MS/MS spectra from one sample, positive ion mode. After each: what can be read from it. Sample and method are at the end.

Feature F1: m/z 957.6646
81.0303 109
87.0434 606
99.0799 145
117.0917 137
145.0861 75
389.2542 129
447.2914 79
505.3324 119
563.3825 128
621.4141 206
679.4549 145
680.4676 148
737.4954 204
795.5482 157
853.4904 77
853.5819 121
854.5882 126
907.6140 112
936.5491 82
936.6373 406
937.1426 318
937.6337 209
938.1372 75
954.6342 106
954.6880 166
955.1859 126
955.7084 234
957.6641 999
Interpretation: By mass alone: 145.0861 C7H13O3+, 87.0434 C4H7O2+. RT 9.8 min.

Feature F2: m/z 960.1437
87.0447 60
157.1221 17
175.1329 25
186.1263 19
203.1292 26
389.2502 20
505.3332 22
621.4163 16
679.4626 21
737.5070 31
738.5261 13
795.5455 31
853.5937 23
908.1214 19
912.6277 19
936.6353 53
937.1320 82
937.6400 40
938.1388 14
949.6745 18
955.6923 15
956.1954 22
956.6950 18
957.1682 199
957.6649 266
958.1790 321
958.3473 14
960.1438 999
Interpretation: By mass alone: 157.1221 C9H17O2+, 87.0447 C4H7O2+. RT 9.8 min.

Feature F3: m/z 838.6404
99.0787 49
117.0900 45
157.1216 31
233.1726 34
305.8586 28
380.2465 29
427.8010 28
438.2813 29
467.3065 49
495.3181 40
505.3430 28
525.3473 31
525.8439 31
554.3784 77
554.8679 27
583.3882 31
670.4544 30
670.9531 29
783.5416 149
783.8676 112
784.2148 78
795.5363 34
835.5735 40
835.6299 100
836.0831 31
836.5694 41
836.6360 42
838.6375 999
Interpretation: Composition C46H89NNaO10+; not identified further. Another ion of the same compound would help confirm this. RT 9.9 min.

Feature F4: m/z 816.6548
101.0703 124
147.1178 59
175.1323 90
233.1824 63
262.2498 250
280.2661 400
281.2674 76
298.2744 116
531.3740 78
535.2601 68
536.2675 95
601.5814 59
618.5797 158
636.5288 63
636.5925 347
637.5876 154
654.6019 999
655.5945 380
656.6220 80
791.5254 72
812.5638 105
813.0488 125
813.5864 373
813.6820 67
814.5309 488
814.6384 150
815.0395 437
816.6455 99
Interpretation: Ion formula probably C46H90NO10+. A better scan would help confirm this. RT 9.9 min.

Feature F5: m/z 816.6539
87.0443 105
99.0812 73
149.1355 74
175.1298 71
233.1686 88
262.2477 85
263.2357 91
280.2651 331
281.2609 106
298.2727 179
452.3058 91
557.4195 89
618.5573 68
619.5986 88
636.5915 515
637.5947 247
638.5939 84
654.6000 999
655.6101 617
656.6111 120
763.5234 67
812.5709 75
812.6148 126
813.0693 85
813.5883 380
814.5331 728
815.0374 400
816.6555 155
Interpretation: Composition C46H90NO10+; not identified further. A better scan would help confirm this. RT 9.9 min.

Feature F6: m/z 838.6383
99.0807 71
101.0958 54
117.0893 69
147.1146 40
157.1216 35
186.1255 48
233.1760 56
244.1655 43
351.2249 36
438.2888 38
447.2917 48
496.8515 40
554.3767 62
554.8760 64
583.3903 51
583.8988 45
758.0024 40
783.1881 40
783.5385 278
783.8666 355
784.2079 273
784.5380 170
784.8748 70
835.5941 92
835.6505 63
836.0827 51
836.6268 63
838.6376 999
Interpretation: Composition C46H89NNaO10+; not identified further. Another ion of the same compound would help confirm this. Much of the strong signal is not assigned to this ion. RT 9.9 min.

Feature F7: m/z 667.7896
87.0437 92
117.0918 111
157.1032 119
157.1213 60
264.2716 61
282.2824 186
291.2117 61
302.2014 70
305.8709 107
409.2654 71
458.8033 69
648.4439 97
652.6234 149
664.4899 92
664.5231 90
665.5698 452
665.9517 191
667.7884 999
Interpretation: Likely inorganic or metal-containing ion. A better scan would help confirm this. (p = 0.76). RT 9.9 min.

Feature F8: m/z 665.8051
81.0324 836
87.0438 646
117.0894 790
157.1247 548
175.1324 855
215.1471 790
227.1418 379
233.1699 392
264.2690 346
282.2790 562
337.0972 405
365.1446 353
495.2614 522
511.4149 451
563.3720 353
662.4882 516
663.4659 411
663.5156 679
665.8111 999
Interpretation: Likely inorganic or metal-containing ion. A better scan would help confirm this. (p = 0.78). RT 9.9 min.

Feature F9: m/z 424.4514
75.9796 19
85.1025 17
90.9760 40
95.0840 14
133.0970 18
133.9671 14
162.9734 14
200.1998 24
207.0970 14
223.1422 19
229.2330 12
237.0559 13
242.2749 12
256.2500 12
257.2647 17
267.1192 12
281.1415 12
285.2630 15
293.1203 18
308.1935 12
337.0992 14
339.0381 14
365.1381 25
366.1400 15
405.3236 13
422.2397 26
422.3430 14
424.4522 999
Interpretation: Ion formula probably C28H58NO+. A better scan would help confirm this. RT 9.9 min.

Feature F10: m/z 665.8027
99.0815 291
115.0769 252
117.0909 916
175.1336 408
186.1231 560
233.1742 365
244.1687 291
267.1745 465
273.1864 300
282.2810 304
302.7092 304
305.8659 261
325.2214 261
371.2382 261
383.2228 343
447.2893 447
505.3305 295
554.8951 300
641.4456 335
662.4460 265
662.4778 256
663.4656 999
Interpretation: Likely inorganic or metal-containing ion. A better scan would help confirm this. (p = 0.78). RT 9.9 min.

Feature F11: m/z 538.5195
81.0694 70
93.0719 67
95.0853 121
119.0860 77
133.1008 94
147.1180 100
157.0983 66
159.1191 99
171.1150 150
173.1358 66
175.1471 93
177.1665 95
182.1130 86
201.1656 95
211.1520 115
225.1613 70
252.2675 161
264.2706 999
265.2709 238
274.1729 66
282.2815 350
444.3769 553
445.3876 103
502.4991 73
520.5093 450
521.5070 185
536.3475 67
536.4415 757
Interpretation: Composition C34H68NO3+; not identified further. A better scan would help confirm this. RT 9.9 min.

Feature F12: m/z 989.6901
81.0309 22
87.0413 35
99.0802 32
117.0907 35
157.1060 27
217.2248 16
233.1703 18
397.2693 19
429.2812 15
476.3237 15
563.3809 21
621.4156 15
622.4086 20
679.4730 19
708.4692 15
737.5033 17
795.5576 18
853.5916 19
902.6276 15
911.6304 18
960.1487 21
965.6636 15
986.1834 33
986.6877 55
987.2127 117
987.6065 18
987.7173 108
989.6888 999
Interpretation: By mass alone: 117.0907 C6H13O2+, 99.0802 C6H11O+. RT 9.9 min.

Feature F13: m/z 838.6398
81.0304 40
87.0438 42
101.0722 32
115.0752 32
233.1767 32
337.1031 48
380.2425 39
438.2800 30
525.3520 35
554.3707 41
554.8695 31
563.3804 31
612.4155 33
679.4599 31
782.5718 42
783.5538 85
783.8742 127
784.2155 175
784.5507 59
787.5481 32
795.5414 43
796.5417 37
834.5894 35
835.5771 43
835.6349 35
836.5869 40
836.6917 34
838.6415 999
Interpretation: Ion formula probably C46H89NNaO10+. Another ion of the same compound would help confirm this. RT 10.0 min.

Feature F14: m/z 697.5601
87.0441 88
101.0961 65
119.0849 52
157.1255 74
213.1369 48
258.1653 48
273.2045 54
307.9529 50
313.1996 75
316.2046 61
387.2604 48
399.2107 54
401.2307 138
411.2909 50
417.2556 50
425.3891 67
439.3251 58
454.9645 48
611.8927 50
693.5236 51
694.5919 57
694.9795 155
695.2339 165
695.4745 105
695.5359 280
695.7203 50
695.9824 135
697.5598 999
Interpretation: By mass alone: 119.0849 C9H11+, 101.0961 C6H13O+, 87.0441 C4H7O2+. RT 10.0 min.

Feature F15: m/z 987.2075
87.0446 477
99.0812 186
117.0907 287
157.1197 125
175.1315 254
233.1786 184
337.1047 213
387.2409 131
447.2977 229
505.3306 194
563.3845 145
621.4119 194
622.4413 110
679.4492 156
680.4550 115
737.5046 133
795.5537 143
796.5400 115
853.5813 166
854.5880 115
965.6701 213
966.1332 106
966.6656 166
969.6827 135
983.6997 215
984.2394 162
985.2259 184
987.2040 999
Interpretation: By mass alone: 117.0907 C6H13O2+, 87.0446 C4H7O2+. RT 10.0 min.

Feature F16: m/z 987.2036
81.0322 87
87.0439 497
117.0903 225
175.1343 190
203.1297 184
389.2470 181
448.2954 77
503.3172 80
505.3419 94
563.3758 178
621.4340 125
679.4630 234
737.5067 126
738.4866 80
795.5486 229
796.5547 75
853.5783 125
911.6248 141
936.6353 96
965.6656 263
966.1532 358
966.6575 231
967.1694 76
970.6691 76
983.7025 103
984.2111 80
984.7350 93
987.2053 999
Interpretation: By mass alone: 87.0439 C4H7O2+. RT 10.0 min.

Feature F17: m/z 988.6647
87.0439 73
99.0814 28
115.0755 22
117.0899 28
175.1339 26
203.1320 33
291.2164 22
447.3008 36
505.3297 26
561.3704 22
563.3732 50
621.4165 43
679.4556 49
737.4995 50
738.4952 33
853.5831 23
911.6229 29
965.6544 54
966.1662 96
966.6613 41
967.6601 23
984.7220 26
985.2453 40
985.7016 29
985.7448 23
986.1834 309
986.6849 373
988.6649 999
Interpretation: By mass alone: 115.0755 C6H11O2+, 87.0439 C4H7O2+. RT 10.0 min.

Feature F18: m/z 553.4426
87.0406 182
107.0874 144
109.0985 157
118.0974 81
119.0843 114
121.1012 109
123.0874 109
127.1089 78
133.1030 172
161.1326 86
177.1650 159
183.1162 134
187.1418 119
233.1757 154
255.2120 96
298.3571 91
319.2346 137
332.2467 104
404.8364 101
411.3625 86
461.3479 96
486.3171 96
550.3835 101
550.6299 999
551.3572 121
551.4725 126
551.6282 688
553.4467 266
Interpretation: By mass alone: 161.1326 C12H17+, 121.1012 C9H13+, 118.0974 C4H12N3O+. RT 10.0 min.

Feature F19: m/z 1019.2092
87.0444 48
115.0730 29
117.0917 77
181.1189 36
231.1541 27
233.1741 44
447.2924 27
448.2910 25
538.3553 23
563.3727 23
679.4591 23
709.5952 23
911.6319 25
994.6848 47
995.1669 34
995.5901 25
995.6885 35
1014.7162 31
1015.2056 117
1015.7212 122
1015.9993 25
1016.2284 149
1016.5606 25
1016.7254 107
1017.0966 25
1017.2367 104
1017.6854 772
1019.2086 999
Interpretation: By mass alone: 117.0917 C6H13O2+, 87.0444 C4H7O2+. RT 10.2 min.

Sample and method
Species: Homo sapiens
Acquired on: maXis
Material: feces
Project: Danone fermentation study
Keywords: fecal, fermentation, fermented foods
Accession: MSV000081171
